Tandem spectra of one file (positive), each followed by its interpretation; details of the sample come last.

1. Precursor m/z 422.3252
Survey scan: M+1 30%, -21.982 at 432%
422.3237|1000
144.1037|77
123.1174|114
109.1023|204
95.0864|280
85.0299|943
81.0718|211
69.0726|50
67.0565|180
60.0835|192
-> Small ions: 109.1023 C8H13+, 95.0864 C7H11+, 85.0299 C4H5O2+, 81.0718 C6H9+. No confident formula. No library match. It comes off at 158 s.

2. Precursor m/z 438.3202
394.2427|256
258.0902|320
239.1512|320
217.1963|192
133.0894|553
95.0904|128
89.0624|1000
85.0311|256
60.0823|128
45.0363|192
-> Composition C25H44NO5+; not identified further. This ion alone may not settle the call. Much of the strong signal is not assigned to this ion. It comes off at 160 s.

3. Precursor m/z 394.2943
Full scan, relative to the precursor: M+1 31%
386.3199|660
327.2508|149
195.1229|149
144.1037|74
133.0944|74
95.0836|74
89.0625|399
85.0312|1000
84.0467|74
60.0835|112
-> Ion formula probably C23H40NO4+. This scan alone may not settle the call. Much of the strong signal is not assigned to this ion. It comes off at 157 s.

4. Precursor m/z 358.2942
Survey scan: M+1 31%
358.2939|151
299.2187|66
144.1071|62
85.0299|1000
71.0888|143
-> Small ions: 85.0299 C4H5O2+. Ranked ion formulas (unconfirmed): C20H40NO4+ 0.51. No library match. It comes off at 157 s.

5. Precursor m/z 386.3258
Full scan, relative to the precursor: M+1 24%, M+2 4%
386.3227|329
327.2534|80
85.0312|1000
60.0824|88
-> Composition C22H44NO4+; not identified further. Much of the strong signal is not assigned to this ion. It comes off at 157 s.

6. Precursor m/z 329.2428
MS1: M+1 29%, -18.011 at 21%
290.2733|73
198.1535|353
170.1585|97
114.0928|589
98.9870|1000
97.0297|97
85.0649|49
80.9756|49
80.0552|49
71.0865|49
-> Ion formula probably C17H33N2O4+. This spectrum alone may not be enough to confirm it. Much of the strong signal is not assigned to this ion. It comes off at 157 s.

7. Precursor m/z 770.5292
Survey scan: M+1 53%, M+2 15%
770.5186|1000
761.2551|83
743.2371|83
738.5019|83
522.3787|279
400.3378|83
333.2392|41
202.0676|41 C15H8N+
184.0755|983
86.1010|83
-> Tentatively the lipid PC 34:4;O (C42H76NO9P, [M+H]+). Estimated probability 0.58. It comes off at 157 s.

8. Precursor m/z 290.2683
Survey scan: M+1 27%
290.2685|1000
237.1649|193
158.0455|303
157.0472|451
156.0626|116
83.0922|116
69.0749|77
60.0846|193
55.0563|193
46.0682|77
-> No confident formula. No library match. It comes off at 157 s.

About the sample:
Source: Haliotis discus hannai
Mass spectrometer: ABI Sciex 5600 TripleTOF
Material: hepatopancreas
Treatment: 31 °C acute heat for 3 hours
Acclimation: 30 °C for 62 days
Method: positive ion mode, HILIC
This injection: heat exposure: group H exposure to 31°C for 3hours; chromatography: HILIC; Acquity UPLC BEH Amide (100 x 2.1mm, 1.7µm)
Project: Metabolomics Adaptation of Juvenile Pacific Abalone Haliotis discus hannai to Heat Stress
